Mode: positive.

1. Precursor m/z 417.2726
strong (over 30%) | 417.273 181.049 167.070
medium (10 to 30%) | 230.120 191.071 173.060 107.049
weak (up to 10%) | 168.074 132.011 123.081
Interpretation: C22H38N2NaO4+; most likely C22H38N2O4 as [M+Na]+. No structure assigned. Another ion of the same compound would help confirm this. tR 4.5 min.
Peak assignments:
107.049 = C7H7O+
123.081 = C8H11O+
167.070 = C9H11O3+
173.060 = C11H9O2+
181.049 = C9H9O4+
191.071 = C11H11O3+
417.273 = precursor

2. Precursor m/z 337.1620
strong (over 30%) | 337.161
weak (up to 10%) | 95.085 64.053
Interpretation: C16H26NaO6+; most likely C16H26O6 as [M+Na]+. No structure assigned. A better scan would help confirm this. tR 4.5 min.
Peak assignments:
95.085 = C7H11+
337.161 = precursor

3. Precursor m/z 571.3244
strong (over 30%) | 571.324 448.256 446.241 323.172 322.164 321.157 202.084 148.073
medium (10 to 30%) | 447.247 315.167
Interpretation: Ion formula probably C32H44N4NaO4+. tR 4.3 min.
Peak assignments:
148.073 = C7H11NNaO+
202.084 = C10H13NNaO2+
315.167 = C16H24N2NaO3+
321.157 = C18H22N2NaO2+
446.241 = C25H33N3NaO3+ (C7H11NO lost)
448.256 = C25H35N3NaO3+ (C7H9NO lost)
571.324 = precursor

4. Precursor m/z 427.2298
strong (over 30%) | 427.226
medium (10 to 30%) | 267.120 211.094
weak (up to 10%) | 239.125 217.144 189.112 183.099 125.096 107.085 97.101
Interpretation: Candidate ion formulas, none certain: C20H36NaO8+, score 0.53. Top candidate: [M+Na]+ of C20H36O8. Under C20H36NaO8+: fragment formulas: 267.120 C12H20NaO5+, 239.125 C11H20NaO4+, 217.144 C11H21O4+, 211.094 C9H16NaO4+, 189.112 C9H17O4+, 183.099 C8H16NaO3+, 125.096 C8H13O+, 107.085 C8H11+, 97.101 C7H13+. tR 4.4 min.

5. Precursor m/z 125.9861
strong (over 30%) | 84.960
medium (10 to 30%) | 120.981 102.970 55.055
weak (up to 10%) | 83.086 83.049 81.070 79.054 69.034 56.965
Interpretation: Not annotated. tR 4.2 min.

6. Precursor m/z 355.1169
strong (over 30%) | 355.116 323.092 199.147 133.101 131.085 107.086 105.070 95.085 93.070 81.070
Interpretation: Ion formula probably C20H19O6+. tR 4.3 min.
Peak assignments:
81.070 = C6H9+
93.070 = C7H9+
95.085 = C7H11+
105.070 = C8H9+
107.086 = C8H11+
131.085 = C10H11+
133.101 = C10H13+
323.092 = C19H15O5+ (CH4O lost)
355.116 = precursor

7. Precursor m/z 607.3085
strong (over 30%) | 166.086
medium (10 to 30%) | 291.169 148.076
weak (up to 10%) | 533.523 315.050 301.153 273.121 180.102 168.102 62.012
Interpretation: Ion formula probably C33H43N4O7+. Likely class: Tetrapyrroles and derivatives. tR 4.4 min.
Peak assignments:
148.076 = C9H10NO+
166.086 = C9H12NO2+
168.102 = C9H14NO2+
180.102 = C10H14NO2+
315.050 = C16H11O7+

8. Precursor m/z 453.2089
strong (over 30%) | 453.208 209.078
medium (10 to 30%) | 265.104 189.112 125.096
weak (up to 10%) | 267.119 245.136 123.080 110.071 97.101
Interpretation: C21H34NaO9+; most likely C21H34O9 as [M+Na]+. No structure assigned. tR 4.3 min.
Peak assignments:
97.101 = C7H13+
125.096 = C8H13O+
189.112 = C9H17O4+
209.078 = C9H14NaO4+
265.104 = C12H18NaO5+ (C9H16O4 lost)
267.119 = C12H20NaO5+ (C9H14O4 lost)
453.208 = precursor

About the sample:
Organism or sample type: Homo sapiens
Mass spectrometer: Q Exactive
Sample: method: C18 reverse phase, positive mode, Q Exactive; time: visit 2; material: stool; extract: ethanol-water (9:1); treatment: baseline (normal sleep)
Study: ONR Primary - Stool
